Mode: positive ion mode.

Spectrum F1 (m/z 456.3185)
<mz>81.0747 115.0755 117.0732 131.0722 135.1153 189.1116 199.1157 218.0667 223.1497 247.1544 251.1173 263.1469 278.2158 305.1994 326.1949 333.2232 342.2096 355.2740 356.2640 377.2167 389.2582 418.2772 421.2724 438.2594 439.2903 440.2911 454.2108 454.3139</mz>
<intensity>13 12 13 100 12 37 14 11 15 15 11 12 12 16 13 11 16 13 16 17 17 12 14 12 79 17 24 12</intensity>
Ion formula probably C21H46NO9+. The call may need more than this one scan. Retention 4.8 min.
Peak formulas, by exact mass: 115.0755 C6H11O2+; 131.0722 C6H11O3+; 189.1116 C9H17O4+; 218.0667 C8H12NO6+; 223.1497 C17H19+; 247.1544 C12H23O5+; 389.2582 C20H37O7+; 439.2903 C21H43O9+
Ranked candidates for C21H42O9 [M+NH4]+: 0.10 CC(O)COC(C)COC(C)COC(C)COC(C)COC(C)COC(C)C(=O)O (in silico); 0.90 other

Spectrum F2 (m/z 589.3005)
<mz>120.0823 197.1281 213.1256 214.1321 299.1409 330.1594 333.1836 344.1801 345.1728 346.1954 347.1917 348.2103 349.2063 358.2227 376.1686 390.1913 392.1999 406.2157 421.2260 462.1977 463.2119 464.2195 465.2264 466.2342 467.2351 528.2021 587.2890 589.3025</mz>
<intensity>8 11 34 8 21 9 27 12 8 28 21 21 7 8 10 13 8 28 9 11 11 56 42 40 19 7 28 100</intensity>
C33H41N4O6+; most likely C33H40N4O6 as [M+H]+. No structure assigned. Likely class: Tetrapyrroles and derivatives. This scan alone may not settle the call. Retention 4.8 min.
Peak formulas, by exact mass: 120.0823 C8H10N+; 197.1281 C10H17N2O2+; 213.1256 C10H17N2O3+; 299.1409 C17H19N2O3+; 348.2103 C22H26N3O+; 376.1686 C22H22N3O3+; 390.1913 C21H28NO6+; 462.1977 C27H28NO6+; 463.2119 C28H31O6+; 465.2264 C28H33O6+; 466.2342 C26H32N3O5+; 589.3025 precursor
Ranked candidates for C33H40N4O6 [M+H]+: 0.10 CC=C1C(=CC2=NC(=Cc3[nH]c(CC4NC(=O)C(CC)=C4C)c(C)c3CCC(=O)O)C(CCC(=O)O)=C2C)NC(=O)C1C (in silico); 0.90 other

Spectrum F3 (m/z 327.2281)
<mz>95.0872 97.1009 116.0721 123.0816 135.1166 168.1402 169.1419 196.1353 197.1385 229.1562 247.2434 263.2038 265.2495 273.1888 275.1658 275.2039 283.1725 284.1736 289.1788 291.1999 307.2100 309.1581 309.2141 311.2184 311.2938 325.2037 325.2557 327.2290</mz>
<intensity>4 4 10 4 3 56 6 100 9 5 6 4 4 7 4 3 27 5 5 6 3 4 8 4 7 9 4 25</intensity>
C17H31N2O4+; most likely C17H30N2O4 as [M+H]+. No structure assigned. This scan alone may not settle the call. Retention 4.8 min.
Peak formulas, by exact mass: 116.0721 C5H10NO2+; 123.0816 C8H11O+; 168.1402 C10H18NO+; 196.1353 C11H18NO2+; 229.1562 C11H21N2O3+; 327.2290 precursor

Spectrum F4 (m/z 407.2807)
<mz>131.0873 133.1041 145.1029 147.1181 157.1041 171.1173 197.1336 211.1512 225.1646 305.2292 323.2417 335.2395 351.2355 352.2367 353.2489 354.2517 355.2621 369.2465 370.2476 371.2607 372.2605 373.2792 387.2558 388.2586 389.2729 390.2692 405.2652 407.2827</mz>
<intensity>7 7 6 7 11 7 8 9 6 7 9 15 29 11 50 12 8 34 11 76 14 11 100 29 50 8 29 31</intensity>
Ion formula C24H39O5+; adduct and structure open. Retention 4.8 min.

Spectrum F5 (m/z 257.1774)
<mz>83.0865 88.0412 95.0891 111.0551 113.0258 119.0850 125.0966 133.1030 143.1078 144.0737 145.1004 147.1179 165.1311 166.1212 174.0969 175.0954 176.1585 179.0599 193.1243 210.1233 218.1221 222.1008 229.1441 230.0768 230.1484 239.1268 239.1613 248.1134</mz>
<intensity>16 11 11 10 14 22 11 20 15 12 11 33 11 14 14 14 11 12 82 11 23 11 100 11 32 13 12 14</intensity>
C14H25O4+; most likely C14H24O4 as [M+H]+. No structure assigned. This scan alone may not settle the call. Retention 4.9 min.
Peak formulas, by exact mass: 83.0865 C6H11+; 113.0258 C5H5O3+; 119.0850 C9H11+; 125.0966 C8H13O+; 133.1030 C10H13+; 143.1078 C8H15O2+; 145.1004 C11H13+; 147.1179 C11H15+; 193.1243 C12H17O2+; 229.1441 C12H21O4+
Ranked candidates for C14H24O4 [M+H]+: 0.14 CCOC(=O)CCCCCCCC1CCC(=O)O1 (in silico); 0.86 other

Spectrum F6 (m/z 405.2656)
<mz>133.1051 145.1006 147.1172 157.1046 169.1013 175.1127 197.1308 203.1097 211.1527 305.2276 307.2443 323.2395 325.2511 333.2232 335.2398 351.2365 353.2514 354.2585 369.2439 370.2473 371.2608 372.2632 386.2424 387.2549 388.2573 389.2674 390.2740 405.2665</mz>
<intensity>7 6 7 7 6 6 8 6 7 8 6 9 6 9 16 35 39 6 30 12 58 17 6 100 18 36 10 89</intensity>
C24H37O5+; most likely C24H36O5 as [M+H]+. No structure assigned. Retention 4.9 min.

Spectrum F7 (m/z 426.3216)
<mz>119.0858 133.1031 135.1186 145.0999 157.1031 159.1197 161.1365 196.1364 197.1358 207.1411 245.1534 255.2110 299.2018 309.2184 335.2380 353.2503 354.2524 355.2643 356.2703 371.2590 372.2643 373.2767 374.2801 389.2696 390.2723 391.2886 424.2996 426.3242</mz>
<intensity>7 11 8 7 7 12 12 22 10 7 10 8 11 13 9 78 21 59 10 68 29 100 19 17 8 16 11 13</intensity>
Ion formula C24H44NO5+; adduct and structure open. Retention 4.9 min.

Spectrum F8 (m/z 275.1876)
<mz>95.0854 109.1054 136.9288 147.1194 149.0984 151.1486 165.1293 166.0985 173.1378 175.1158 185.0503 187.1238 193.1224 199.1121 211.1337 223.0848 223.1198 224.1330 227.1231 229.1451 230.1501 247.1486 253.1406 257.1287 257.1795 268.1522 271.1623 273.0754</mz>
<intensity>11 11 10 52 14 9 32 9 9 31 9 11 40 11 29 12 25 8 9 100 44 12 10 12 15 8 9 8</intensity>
C14H27O5+; most likely C14H26O5 as [M+H]+. No structure assigned. This scan alone may not settle the call. Retention 4.9 min.
Peak formulas, by exact mass: 95.0854 C7H11+; 147.1194 C11H15+; 149.0984 C10H13O+; 151.1486 C11H19+; 165.1293 C11H17O+; 193.1224 C12H17O2+; 211.1337 C12H19O3+; 229.1451 C12H21O4+
Ranked candidates for C14H26O5 [M+H]+: 0.15 12-ethoxy-3-hydroxy-12-oxododecanoic acid, CCOC(=O)CCCCCCCCC(O)CC(=O)O; 0.09 dimethyl 2-(3-hydroxypropyl)nonanedioate, COC(=O)CCCCCCC(CCCO)C(=O)OC; 0.76 other

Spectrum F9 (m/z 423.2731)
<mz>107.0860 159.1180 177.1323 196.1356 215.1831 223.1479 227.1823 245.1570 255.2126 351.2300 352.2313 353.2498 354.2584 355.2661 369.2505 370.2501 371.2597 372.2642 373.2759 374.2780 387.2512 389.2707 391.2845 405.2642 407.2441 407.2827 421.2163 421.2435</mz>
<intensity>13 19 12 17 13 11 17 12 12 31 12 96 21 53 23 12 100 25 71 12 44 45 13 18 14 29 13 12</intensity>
Ion formula C24H39O6+; adduct and structure open. This scan alone may not settle the call. Retention 4.9 min.

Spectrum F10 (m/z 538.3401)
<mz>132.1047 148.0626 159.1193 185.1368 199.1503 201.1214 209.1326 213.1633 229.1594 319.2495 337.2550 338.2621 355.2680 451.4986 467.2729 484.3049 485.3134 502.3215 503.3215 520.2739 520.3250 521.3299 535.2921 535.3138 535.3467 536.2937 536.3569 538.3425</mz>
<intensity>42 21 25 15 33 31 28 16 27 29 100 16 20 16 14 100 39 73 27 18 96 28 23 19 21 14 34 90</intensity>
Ion formula C29H48NO8+; adduct and structure open. Likely class: Steroids and steroid derivatives. Retention 4.9 min.
Peak formulas, by exact mass: 148.0626 C5H10NO4+; 159.1193 C12H15+; 199.1503 C15H19+; 209.1326 C16H17+; 213.1633 C16H21+; 229.1594 C16H21O+; 319.2495 C17H35O5+; 355.2680 C24H35O2+; 484.3049 C29H42NO5+; 485.3134 C26H45O8+; 502.3215 C29H44NO6+; 520.3250 C29H46NO7+; 538.3425 precursor

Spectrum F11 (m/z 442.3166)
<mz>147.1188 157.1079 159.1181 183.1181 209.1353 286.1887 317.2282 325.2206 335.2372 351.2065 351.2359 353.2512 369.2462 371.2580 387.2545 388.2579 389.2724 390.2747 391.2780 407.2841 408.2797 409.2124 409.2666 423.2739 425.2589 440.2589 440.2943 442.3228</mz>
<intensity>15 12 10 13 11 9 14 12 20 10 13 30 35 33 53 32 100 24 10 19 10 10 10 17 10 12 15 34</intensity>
Ion formula probably C24H44NO6+. Retention 4.9 min.

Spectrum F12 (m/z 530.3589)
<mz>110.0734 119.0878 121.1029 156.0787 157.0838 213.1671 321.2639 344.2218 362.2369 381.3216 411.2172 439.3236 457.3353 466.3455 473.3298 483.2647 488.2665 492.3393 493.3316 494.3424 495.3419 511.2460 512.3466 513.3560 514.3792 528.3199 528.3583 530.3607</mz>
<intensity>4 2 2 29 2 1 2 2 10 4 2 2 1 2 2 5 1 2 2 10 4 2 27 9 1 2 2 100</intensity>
Tentatively His-DCA, CC(CCC(=O)NC(Cc1cnc[nH]1)C(=O)O)C1CCC2C3CCC4CC(O)CCC4(C)C3CC(O)C12C or a related isomer (C30H47N3O5, [M+H]+). Likely class: Steroids and steroid derivatives. Retention 4.9 min.
Peak formulas, by exact mass: 119.0878 C9H11+; 121.1029 C9H13+; 156.0787 C6H10N3O2+; 213.1671 C16H21+; 321.2639 C17H37O5+; 362.2369 C21H32NO4+; 381.3216 C27H41O+; 457.3353 C29H45O4+; 466.3455 C29H44N3O2+; 473.3298 C29H45O5+; 494.3424 C30H44N3O3+; 512.3466 C30H46N3O4+; 530.3607 precursor

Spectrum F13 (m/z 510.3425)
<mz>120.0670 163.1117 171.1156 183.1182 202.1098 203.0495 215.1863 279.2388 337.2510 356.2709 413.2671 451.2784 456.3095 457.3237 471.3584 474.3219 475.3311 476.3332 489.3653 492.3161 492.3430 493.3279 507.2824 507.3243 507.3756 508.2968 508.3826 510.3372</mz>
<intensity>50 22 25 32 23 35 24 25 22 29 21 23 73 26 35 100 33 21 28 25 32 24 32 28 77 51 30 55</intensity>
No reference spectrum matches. Formula: undetermined. Precursor loses 2 H2O to 474.3219, 3 H2O to 456.3095. Retention 5.0 min.

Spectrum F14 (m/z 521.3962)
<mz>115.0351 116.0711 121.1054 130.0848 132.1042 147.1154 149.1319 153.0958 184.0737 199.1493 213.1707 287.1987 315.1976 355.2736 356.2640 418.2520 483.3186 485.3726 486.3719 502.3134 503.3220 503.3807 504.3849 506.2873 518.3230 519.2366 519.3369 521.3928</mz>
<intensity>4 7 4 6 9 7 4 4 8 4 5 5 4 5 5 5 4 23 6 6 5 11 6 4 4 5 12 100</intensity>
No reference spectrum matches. Formula: undetermined. Precursor loses 2 H2O to 485.3726. Low-mass fragments fit 132.1042 C6H14NO2+, 116.0711 C5H10NO2+. Retention 5.1 min.

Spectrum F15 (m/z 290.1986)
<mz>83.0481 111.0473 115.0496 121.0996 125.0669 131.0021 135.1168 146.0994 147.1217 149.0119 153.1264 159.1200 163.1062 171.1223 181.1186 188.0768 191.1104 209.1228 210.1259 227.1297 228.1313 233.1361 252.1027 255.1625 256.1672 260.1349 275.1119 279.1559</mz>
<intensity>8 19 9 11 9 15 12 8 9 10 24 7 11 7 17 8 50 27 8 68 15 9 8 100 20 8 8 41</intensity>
Ion formula C14H28NO5+; adduct and structure open. This scan alone may not settle the call. Retention 5.2 min.

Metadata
Organism: Mus musculus
Instrument: maXis
Health: NASH, HCC, CD8KO
Treatment: high-fat diet
Genotype: Cd8a knockout
Time: 11 months
Extract: ethanol-water (9:1)
Strain: C57Bl/6
Method: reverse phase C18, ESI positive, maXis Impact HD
Material: feces
Antibiotics: none
Project: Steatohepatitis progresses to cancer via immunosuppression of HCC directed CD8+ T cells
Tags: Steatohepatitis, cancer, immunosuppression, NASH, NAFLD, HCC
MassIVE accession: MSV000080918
